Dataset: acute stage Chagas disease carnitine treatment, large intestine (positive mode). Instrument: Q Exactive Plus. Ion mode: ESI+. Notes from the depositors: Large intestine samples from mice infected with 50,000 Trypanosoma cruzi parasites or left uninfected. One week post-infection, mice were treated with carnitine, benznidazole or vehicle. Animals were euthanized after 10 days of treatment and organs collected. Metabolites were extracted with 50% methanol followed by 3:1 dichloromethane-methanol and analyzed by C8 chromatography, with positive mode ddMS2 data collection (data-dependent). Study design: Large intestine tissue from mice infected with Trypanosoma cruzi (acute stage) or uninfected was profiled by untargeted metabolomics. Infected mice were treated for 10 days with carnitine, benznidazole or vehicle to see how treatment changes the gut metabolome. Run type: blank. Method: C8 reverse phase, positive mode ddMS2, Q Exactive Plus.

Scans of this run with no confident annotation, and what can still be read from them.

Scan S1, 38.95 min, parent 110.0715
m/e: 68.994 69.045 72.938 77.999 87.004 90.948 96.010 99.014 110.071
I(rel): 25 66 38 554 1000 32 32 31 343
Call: Ion C5H8N3+, likely [M+H]+ of C5H7N3; structure open. Much of the strong signal is not assigned to this ion.

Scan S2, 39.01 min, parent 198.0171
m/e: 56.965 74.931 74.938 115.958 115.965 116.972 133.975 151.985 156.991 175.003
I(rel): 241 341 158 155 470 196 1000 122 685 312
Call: Reads as inorganic or metal-containing ion. (p = 0.80)

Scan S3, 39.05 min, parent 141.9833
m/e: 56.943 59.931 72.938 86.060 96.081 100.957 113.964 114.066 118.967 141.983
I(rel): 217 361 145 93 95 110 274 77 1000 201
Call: No confident formula. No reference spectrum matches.

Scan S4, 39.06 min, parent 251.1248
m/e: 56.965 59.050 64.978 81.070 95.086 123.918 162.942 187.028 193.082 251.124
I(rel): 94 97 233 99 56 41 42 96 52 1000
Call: Small ions: 95.086 C7H11+, 81.070 C6H9+. No confident formula. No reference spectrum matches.

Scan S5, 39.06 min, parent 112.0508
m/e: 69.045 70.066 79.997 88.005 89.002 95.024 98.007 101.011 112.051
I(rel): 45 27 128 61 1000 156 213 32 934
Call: Neutral losses: NH3 to 95.024. Best ion formula, uncertain: C4H6N3O+. Much of the strong signal is not assigned to this ion.

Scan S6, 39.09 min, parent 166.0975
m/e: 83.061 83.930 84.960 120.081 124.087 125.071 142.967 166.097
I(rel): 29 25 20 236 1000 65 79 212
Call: Neutral losses: C2H2O to 124.087. Assigned ions: 125.071 C6H9N2O+, 124.087 C6H10N3+. Ion C8H12N3O+, likely [M+H]+ of C8H11N3O; structure open. Likely class: Organonitrogen compounds. (p = 0.87)

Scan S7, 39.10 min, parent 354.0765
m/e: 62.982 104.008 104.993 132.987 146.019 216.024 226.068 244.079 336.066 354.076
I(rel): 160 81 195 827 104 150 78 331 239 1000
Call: Neutral losses: H2O to 336.066. No confident formula. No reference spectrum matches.

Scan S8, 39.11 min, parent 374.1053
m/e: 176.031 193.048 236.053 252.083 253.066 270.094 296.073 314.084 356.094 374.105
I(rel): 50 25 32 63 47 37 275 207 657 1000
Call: Neutral losses: C2H4O2 to 314.084. Ion C13H21NNaO10+, likely [M+Na]+ of C13H21NO10; structure open.

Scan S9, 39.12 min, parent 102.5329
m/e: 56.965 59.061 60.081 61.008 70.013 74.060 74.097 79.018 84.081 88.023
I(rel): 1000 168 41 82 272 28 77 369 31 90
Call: No confident formula. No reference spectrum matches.

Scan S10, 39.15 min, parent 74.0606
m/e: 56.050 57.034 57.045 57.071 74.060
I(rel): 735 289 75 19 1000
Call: Neutral losses: NH3 to 57.034, H2O to 56.050. Fragments: 57.034 C3H5O+, 56.050 C3H6N+. Best ion formula, uncertain: C3H8NO+. (p = 0.83).
Chance of each structure for C3H7NO [M+H]+: 2-aminoprop-2-en-1-ol, C=C(N)CO (9%); N-Methylacetamide, CNC(C)=O (8%); Propanamide, CCC(N)=O (7%); Aminoacetone, CC(=O)CN (6%); 3-aminoprop-2-en-1-ol, NC=CCO (6%); other (64%)

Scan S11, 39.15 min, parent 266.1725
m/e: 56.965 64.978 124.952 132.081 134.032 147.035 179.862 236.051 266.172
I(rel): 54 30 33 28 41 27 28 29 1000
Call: Composition C13H25NNaO3+; not identified further. This ion alone may not settle the call.

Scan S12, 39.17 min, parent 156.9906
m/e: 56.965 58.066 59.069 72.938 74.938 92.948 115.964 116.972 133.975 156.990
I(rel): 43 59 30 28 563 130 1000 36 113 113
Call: Reads as inorganic or metal-containing ion. (p = 0.80)

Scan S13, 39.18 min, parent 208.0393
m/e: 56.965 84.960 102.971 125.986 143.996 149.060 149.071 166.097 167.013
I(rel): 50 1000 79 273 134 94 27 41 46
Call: Reads as inorganic or metal-containing ion. (p = 0.80)

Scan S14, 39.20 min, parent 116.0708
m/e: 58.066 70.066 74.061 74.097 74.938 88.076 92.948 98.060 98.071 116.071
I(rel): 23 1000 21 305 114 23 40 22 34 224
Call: Neutral losses: CH2O2 to 70.066. Likely Proline, O=C(O)C1CCCN1 or a close isomer (C5H9NO2, [M+H]+). Likely class: Carboxylic acids and derivatives. (p = 0.81).
Chance of each structure for C5H9NO2 [M+H]+: Proline, O=C(O)C1CCCN1 (40%); 2-(prop-1-enylamino)acetic acid, CC=CNCC(=O)O (3%); other (57%)

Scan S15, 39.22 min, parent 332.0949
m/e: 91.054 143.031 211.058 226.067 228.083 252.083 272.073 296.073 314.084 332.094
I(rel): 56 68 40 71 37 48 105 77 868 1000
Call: Neutral losses: H2O to 314.084. Tentatively CC(=O)NC1CC(O)(C(=O)O)OC(C(O)C(O)CO)C1O or a related isomer (C11H19NO9, [M+Na]+). Likely class: Organooxygen compounds. (p = 0.52).
Chance of each structure for C11H19NO9 [M+Na]+: N-acetylneuraminate, CC(=O)NC1C(O)CC(O)(C(=O)O)OC1C(O)C(O)CO (30%); CC(=O)NC1CC(O)(C(=O)O)OC(C(O)C(O)CO)C1O (3%); other (67%)

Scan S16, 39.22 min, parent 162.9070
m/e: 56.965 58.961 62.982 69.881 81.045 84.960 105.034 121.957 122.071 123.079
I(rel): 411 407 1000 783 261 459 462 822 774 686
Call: No confident formula. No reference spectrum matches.

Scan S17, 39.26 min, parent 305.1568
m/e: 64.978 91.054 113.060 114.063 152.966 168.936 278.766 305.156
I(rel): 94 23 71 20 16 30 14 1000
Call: Small ions: 113.060 C6H9O2+, 91.054 C7H7+. Commonly read as 91.054 (benzyl or tropylium), though other structures fit. No confident formula. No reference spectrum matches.

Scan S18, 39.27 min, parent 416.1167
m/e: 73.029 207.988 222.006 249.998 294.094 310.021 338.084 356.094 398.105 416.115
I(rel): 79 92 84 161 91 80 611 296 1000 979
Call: Ion C15H23NNaO11+, likely [M+Na]+ of C15H23NO11; structure open. (p = 0.73).
Chance of each structure for C15H23NO11 [M+Na]+: CC(=O)NC1C(O)CC(O)(C(=O)O)OC1C(OC(C)=O)C(O)COC(C)=O (13%); CC(=O)NC1C(O)CC(O)(C(=O)O)OC1C(O)C(COC(C)=O)OC(C)=O (8%); CC(=O)NC(C(O)CC(=O)C(=O)O)C(O)C(OC(C)=O)C(O)COC(C)=O (4%); CC(=O)NC1C(OC(C)=O)CC(O)(C(=O)O)OC1C(O)C(O)COC(C)=O (in silico) (3%); other (72%)

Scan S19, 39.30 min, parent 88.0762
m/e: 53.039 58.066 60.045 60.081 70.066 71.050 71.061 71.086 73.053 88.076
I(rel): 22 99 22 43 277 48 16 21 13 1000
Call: Neutral losses: NH3 to 71.050, H2O to 70.066, CO to 60.081, CH2O to 58.066. Fragments: 71.050 C4H7O+, 70.066 C4H8N+, 60.081 C3H10N+, 60.045 C2H6NO+, 58.066 C3H8N+, 53.039 C4H5+. Ion C4H10NO+, likely [M+H]+ of C4H9NO; structure open. (p = 0.82).
Chance of each structure for C4H9NO [M+H]+: 2-methylazetidin-2-ol, CC1(O)CCN1 (7%); 3-aminobut-3-en-2-ol, C=C(N)C(C)O (5%); 1-imino-2-methylpropan-2-ol, CC(C)(O)C=N (3%); other (85%)

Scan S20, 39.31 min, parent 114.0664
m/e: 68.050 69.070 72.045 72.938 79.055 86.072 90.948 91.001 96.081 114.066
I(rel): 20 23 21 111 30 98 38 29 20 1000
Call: Neutral losses: CO to 86.072. Composition C4H8N3O+; not identified further.

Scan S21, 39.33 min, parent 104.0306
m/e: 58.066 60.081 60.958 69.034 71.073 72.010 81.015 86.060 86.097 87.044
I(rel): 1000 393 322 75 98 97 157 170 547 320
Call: No confident formula. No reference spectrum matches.

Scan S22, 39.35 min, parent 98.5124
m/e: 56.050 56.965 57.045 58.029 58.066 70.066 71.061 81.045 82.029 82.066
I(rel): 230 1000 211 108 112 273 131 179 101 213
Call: No confident formula. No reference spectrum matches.

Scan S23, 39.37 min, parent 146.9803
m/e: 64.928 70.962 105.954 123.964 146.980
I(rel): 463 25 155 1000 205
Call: Reads as inorganic or metal-containing ion. (p = 0.80)

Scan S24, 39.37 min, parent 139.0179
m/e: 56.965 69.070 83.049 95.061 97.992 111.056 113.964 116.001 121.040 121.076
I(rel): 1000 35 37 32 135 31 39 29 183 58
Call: Likely calcium adduct ion: CaC4H7N2O+. A better scan would help confirm this. (p = 0.90)

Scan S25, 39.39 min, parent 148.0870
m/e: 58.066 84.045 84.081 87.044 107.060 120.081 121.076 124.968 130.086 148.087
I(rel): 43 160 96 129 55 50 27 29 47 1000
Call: Neutral losses: HCN to 121.076. Fragment formulas: 121.076 C7H9N2+, 107.060 C6H7N2+. Best ion formula, uncertain: C8H10N3+. May be an in-source fragment.

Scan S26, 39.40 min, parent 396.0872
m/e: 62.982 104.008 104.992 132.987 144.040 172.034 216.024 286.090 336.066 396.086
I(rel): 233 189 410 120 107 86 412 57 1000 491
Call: Neutral losses: C2H4O2 to 336.066, C6H12O6 to 216.024. No confident formula. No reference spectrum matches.

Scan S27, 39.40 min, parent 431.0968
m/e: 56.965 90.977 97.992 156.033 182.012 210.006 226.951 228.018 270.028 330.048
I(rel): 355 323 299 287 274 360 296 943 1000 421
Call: Likely calcium adduct ion: CaC15H23N2O10+. (p = 0.52)

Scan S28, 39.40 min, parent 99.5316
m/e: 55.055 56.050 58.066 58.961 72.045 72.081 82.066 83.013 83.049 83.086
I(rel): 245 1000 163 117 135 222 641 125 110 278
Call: No confident formula. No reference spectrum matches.

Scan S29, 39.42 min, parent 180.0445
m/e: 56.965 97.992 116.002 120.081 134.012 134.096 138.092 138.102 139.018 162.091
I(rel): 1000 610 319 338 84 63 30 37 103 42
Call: Likely calcium adduct ion: CaC6H10N3O+. (p = 0.77)

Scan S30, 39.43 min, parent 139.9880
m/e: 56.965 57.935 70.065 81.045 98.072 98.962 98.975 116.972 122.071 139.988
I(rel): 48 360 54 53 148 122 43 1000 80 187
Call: No confident formula. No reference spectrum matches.
